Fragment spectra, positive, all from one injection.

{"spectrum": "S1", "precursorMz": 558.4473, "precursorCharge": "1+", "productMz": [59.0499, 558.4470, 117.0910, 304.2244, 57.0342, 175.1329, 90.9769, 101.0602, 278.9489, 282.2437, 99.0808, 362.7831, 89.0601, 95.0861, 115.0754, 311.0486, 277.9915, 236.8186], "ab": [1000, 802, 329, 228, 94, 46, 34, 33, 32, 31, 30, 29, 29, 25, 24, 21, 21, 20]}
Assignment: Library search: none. No confident formula. Low-mass fragments fit 117.0910 C6H13O2+, 57.0342 C3H5O+. It comes off at 2866 s.

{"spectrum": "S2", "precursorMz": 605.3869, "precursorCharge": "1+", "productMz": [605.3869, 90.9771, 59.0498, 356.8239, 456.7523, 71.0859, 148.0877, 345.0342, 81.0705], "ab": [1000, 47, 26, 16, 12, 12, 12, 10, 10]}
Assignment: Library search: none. No confident formula. Low-mass fragments fit 148.0877 C8H10N3+, 81.0705 C6H9+, 71.0859 C5H11+, 59.0498 C3H7O+. It comes off at 2867 s.

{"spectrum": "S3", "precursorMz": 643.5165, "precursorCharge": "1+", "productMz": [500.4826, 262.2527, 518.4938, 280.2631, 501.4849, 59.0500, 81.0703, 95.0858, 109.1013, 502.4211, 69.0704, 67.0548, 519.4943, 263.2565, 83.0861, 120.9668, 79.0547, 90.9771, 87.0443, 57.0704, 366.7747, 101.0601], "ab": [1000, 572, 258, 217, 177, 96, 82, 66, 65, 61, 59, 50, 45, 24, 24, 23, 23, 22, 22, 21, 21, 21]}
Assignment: Tentatively CCCCCCCCCC=CCCC=CC(O)C(COP(=O)(O)CCN)NC(=O)CCCCCCCCCCCCCCC or a related isomer (C36H71N2O5P, [M+H]+). Likely class: Sphingolipids. (p = 0.52). It comes off at 2868 s.
Ranked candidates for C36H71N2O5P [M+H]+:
  0.38 CCCCCCCCCC=CCCC=CC(O)C(COP(=O)(O)CCN)NC(=O)CCCCCCCCCCCCCCC
  0.62 not listed
Fragment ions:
  59.0500 C3H7O+
  67.0548 C5H7+
  69.0704 C5H9+
  81.0703 C6H9+
  95.0858 C7H11+
  109.1013 C8H13+
  500.4826 C34H62NO+
  518.4938 C34H64NO2+

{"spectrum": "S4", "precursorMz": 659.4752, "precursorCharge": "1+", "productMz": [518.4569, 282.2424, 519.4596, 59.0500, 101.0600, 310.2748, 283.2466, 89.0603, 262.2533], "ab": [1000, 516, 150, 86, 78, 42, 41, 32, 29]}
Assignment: Probably PE-Cer 33:3;O3, C35H67N2O7P, as [M+H]+. (p = 0.74). It comes off at 2868 s.
Fragment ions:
  59.0500 C3H7O+
  101.0600 C5H9O2+
  310.2748 C19H36NO2+
  518.4569 C33H60NO3+

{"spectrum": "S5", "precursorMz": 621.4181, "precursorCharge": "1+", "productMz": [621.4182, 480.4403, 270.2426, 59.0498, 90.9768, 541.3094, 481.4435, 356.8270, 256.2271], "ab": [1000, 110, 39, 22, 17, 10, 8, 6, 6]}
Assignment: The ion is C30H62NaO11+. This ion alone may not settle the call. It comes off at 2872 s.

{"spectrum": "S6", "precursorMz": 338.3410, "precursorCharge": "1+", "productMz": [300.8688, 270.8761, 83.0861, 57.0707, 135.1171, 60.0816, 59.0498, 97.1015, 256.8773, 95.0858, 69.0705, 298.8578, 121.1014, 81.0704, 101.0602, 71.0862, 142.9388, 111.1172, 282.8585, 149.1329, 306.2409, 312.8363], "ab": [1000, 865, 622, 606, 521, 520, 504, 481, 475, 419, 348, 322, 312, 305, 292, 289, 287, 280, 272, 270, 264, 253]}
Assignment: The ion is C22H44NO+. (p = 0.99). It comes off at 2875 s.
Fragment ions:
  57.0707 C4H9+
  59.0498 C3H7O+
  60.0816 C3H10N+
  69.0705 C5H9+
  71.0862 C5H11+
  81.0704 C6H9+
  83.0861 C6H11+
  95.0858 C7H11+
  97.1015 C7H13+
  111.1172 C8H15+
  121.1014 C9H13+
  135.1171 C10H15+
  149.1329 C11H17+

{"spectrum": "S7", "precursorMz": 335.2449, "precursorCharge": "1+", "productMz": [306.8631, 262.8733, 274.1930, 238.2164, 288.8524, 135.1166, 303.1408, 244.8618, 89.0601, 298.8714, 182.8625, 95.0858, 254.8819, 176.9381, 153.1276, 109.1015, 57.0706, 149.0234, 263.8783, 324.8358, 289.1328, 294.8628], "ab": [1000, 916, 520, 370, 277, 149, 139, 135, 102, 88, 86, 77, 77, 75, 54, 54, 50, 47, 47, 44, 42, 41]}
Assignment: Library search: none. No confident formula. Low-mass fragments fit 109.1015 C8H13+, 95.0858 C7H11+, 89.0601 C4H9O2+. It comes off at 2876 s.

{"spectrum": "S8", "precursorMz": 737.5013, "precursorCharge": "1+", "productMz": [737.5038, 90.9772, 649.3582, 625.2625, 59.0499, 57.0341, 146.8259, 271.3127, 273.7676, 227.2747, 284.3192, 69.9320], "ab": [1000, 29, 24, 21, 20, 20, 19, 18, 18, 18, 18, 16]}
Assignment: Ion formula probably C36H74NaO13+. This ion alone may not settle the call. It comes off at 2881 s.

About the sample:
Species: Bathymodiolus brooksi
Mass spectrometer: Q Exactive
Preparation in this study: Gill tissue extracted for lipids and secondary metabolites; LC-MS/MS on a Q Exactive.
Material: gill tissue
Title: Bathymodiolus comp
Tags: metabolomics
